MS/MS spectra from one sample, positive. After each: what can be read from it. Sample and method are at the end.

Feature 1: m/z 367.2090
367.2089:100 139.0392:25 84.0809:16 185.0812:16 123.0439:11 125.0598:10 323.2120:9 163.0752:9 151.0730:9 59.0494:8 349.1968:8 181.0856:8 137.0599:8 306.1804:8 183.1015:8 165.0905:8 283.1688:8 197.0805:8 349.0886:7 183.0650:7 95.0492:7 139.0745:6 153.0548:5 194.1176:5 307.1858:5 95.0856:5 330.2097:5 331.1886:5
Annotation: Losses from the precursor: 2 H2O to 331.1886. Fragments with one fitting formula: 153.0548 C8H9O3+, 139.0392 C7H7O3+, 137.0599 C8H9O2+, 125.0598 C7H9O2+, 123.0439 C7H7O2+, 95.0856 C7H11+, 95.0492 C6H7O+, 84.0809 C5H10N+, 59.0494 C3H7O+. Commonly read as 84.0809 (lysine or pipecolate immonium), though other structures fit. RT = 243 s

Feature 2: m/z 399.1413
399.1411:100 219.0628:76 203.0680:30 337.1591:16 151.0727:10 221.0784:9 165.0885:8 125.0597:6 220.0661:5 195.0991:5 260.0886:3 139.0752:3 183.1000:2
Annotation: Ion C20H24NaO7+, likely [M+Na]+ of C20H24O7; structure open. Confidence 0.73. RT = 243 s.
Fragment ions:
- 125.0597 C7H9O2+
- 151.0727 C7H12NaO2+
- 165.0885 C8H14NaO2+
- 195.0991 C9H16NaO3+
- 203.0680 C10H12NaO3+ (loss of C10H12O4)
- 219.0628 C10H12NaO4+ (loss of C10H12O3)
- 221.0784 C10H14NaO4+ (loss of C10H10O3)
- 399.1411 C20H24NaO7+ (precursor)

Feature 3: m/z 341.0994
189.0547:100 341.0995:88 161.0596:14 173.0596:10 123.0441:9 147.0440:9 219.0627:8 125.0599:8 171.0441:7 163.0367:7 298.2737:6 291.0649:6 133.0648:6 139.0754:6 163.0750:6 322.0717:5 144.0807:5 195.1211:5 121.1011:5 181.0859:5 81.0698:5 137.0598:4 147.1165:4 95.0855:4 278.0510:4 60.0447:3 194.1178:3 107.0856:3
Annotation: Best ion formula, uncertain: C17H18NaO6+. Confidence 0.57. RT = 244 s.
Fragment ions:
- 81.0698 C6H9+
- 95.0855 C7H11+
- 121.1011 C9H13+
- 123.0441 C7H7O2+
- 125.0599 C7H9O2+
- 133.0648 C9H9O+
- 137.0598 C8H9O2+
- 139.0754 C8H11O2+
- 147.0440 C9H7O2+ (loss of C8H11NaO4)
- 147.1165 C11H15+ (loss of C6H3NaO6)
- 161.0596 C10H9O2+ (loss of C7H9NaO4)
- 163.0367 C7H8NaO3+ (loss of C10H10O3)
- 163.0750 C10H11O2+ (loss of C7H7NaO4)
- 171.0441 C11H7O2+ (loss of C6H11NaO4)
- 173.0596 C11H9O2+ (loss of C6H9NaO4)
- 181.0859 C10H13O3+ (loss of C7H5NaO3)
- 189.0547 C11H9O3+ (loss of C6H9NaO3)
- 219.0627 C10H12NaO4+ (loss of C7H6O2)
- 341.0995 C17H18NaO6+ (precursor)

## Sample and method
Organism: Alternaria
Acquired on: Q Exactive
Time: 3 weeks
Material: fungal culture extract
Extract: ethyl acetate
Method: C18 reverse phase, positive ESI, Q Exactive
Study: Chemical and Genetic Fungal Diversity
